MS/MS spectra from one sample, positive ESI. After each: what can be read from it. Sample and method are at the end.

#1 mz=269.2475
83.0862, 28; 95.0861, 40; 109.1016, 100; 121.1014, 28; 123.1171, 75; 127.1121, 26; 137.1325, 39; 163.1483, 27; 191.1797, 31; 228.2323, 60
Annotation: C17H33O2+; most likely C17H32O2 as [M+H]+. No structure assigned. (p = 0.77). tR 389 s.
Peak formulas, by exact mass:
m/z 83.0862 C6H11+ (loss of C11H22O2)
m/z 95.0861 C7H11+ (loss of C10H22O2)
m/z 109.1016 C8H13+ (loss of C9H20O2)
m/z 121.1014 C9H13+ (loss of C8H20O2)
m/z 123.1171 C9H15+ (loss of C8H18O2)
m/z 127.1121 C8H15O+ (loss of C9H18O)
m/z 137.1325 C10H17+ (loss of C7H16O2)
m/z 191.1797 C14H23+ (loss of C3H10O2)

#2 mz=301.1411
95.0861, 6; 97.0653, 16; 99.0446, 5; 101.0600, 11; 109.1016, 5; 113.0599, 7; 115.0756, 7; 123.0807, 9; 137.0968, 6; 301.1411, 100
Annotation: Best ion formula, uncertain: C16H22NaO4+. (p = 0.65). tR 395 s.
Peak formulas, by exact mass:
m/z 95.0861 C7H11+
m/z 97.0653 C6H9O+
m/z 99.0446 C5H7O2+
m/z 101.0600 C5H9O2+
m/z 109.1016 C8H13+ (loss of C8H9NaO4)
m/z 113.0599 C6H9O2+ (loss of C10H13NaO2)
m/z 115.0756 C6H11O2+ (loss of C10H11NaO2)
m/z 137.0968 C9H13O+ (loss of C7H9NaO3)
m/z 301.1411 C16H22NaO4+ (precursor)

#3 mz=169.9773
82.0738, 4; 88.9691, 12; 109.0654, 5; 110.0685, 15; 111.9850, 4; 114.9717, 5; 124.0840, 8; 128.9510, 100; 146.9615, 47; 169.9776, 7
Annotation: Likely inorganic or metal-containing ion. (p = 0.80). tR 377 s.

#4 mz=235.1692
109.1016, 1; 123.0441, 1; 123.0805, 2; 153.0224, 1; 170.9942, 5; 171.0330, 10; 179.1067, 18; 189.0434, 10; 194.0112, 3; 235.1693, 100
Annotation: C15H23O2+; most likely C15H22O2 as [M+H]+. No structure assigned. tR 376 s.

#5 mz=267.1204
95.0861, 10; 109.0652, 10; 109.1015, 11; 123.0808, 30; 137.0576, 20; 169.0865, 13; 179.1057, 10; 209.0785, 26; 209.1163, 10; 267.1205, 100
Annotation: C12H20NaO5+; most likely C12H20O5 as [M+Na]+. No structure assigned. (p = 0.79). tR 397 s.
Peak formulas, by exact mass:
m/z 95.0861 C7H11+ (loss of C5H9NaO5)
m/z 109.0652 C7H9O+ (loss of C5H11NaO4)
m/z 109.1015 C8H13+ (loss of C4H7NaO5)
m/z 137.0576 C6H10NaO2+ (loss of C6H10O3)
m/z 169.0865 C9H13O3+ (loss of C3H7NaO2)
m/z 179.1057 C9H16NaO2+ (loss of C3H4O3)
m/z 209.0785 C9H14NaO4+ (loss of C3H6O)
m/z 209.1163 C10H18NaO3+ (loss of C2H2O2)
m/z 267.1205 C12H20NaO5+ (precursor)

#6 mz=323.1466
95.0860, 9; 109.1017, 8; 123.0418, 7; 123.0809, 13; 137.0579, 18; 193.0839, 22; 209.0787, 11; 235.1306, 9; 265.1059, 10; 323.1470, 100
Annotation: C15H24NaO6+; most likely C15H24O6 as [M+Na]+. No structure assigned. (p = 0.88). tR 380 s.
Peak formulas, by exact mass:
m/z 95.0860 C7H11+
m/z 109.1017 C8H13+
m/z 137.0579 C6H10NaO2+ (loss of C9H14O4)
m/z 193.0839 C9H14NaO3+ (loss of C6H10O3)
m/z 209.0787 C9H14NaO4+ (loss of C6H10O2)
m/z 235.1306 C12H20NaO3+ (loss of C3H4O3)
m/z 265.1059 C12H18NaO5+ (loss of C3H6O)
m/z 323.1470 C15H24NaO6+ (precursor)

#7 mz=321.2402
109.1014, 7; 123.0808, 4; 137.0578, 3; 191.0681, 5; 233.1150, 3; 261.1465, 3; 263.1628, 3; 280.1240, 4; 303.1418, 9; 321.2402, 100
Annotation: The ion is C18H34NaO3+. Another ion of the same compound would help confirm this. tR 384 s.

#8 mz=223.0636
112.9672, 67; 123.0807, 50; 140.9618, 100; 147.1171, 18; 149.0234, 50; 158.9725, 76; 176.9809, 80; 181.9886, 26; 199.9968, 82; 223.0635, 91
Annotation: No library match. Formula: undetermined. tR 397 s.

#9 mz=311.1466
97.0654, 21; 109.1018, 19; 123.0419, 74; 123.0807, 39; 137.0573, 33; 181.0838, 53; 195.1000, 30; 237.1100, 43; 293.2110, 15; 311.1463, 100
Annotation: C14H24NaO6+; most likely C14H24O6 as [M+Na]+. No structure assigned. (p = 0.80). tR 370 s.
Peak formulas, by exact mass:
m/z 97.0654 C6H9O+
m/z 109.1018 C8H13+
m/z 137.0573 C6H10NaO2+ (loss of C8H14O4)
m/z 181.0838 C8H14NaO3+ (loss of C6H10O3)
m/z 195.1000 C9H16NaO3+ (loss of C5H8O3)
m/z 237.1100 C11H18NaO4+ (loss of C3H6O2)
m/z 311.1463 C14H24NaO6+ (precursor)

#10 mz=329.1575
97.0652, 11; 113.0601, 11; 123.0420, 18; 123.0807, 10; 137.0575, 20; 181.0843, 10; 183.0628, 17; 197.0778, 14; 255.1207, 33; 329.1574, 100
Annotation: C14H26NaO7+; most likely C14H26O7 as [M+Na]+. No structure assigned. (p = 0.79). tR 388 s.
Peak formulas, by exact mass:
m/z 97.0652 C6H9O+
m/z 113.0601 C6H9O2+
m/z 137.0575 C6H10NaO2+ (loss of C8H16O5)
m/z 181.0843 C8H14NaO3+ (loss of C6H12O4)
m/z 183.0628 C7H12NaO4+ (loss of C7H14O3)
m/z 255.1207 C11H20NaO5+ (loss of C3H6O2)
m/z 329.1574 C14H26NaO7+ (precursor)

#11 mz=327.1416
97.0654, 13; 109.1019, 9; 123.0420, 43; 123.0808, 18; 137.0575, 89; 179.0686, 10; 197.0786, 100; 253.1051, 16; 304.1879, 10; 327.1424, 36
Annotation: C14H24NaO7+; most likely C14H24O7 as [M+Na]+. No structure assigned. (p = 0.73). tR 394 s.
Peak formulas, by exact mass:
m/z 97.0654 C6H9O+
m/z 109.1019 C8H13+
m/z 137.0575 C6H10NaO2+ (loss of C8H14O5)
m/z 179.0686 C8H12NaO3+ (loss of C6H12O4)
m/z 197.0786 C8H14NaO4+ (loss of C6H10O3)
m/z 253.1051 C11H18NaO5+ (loss of C3H6O2)
m/z 327.1424 C14H24NaO7+ (precursor)

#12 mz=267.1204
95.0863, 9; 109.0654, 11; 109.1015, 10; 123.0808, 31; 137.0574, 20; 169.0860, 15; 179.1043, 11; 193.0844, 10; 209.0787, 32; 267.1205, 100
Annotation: C12H20NaO5+; most likely C12H20O5 as [M+Na]+. No structure assigned. (p = 0.79). tR 375 s.
Peak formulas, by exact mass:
m/z 95.0863 C7H11+ (loss of C5H9NaO5)
m/z 109.0654 C7H9O+ (loss of C5H11NaO4)
m/z 109.1015 C8H13+ (loss of C4H7NaO5)
m/z 137.0574 C6H10NaO2+ (loss of C6H10O3)
m/z 169.0860 C9H13O3+ (loss of C3H7NaO2)
m/z 179.1043 C9H16NaO2+ (loss of C3H4O3)
m/z 193.0844 C9H14NaO3+ (loss of C3H6O2)
m/z 209.0787 C9H14NaO4+ (loss of C3H6O)
m/z 267.1205 C12H20NaO5+ (precursor)

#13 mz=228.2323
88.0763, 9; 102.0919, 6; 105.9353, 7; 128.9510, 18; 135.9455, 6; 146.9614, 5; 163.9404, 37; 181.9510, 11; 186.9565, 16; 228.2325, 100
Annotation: Best ion formula, uncertain: C14H30NO+. tR 390 s.

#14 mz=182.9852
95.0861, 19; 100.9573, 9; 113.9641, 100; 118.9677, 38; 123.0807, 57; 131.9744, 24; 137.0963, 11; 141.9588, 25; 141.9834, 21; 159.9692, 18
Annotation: Likely inorganic or metal-containing ion. (p = 0.80). tR 379 s.

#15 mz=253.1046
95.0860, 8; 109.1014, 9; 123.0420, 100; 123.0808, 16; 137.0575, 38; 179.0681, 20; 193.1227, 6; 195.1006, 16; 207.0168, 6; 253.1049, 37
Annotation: Best ion formula, uncertain: C11H18NaO5+. (p = 0.56). tR 397 s.
Peak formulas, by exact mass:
m/z 95.0860 C7H11+ (loss of C4H7NaO5)
m/z 109.1014 C8H13+ (loss of C3H5NaO5)
m/z 137.0575 C6H10NaO2+ (loss of C5H8O3)
m/z 179.0681 C8H12NaO3+ (loss of C3H6O2)
m/z 195.1006 C9H16NaO3+ (loss of C2H2O2)
m/z 253.1049 C11H18NaO5+ (precursor)

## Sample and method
Mass spectrometer: Q Exactive
Study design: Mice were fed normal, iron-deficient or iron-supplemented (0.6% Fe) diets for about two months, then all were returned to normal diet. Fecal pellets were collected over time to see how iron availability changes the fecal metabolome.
Run type: blank
Method: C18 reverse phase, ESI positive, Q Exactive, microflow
Project: 09182020 Mouse diet study microflow
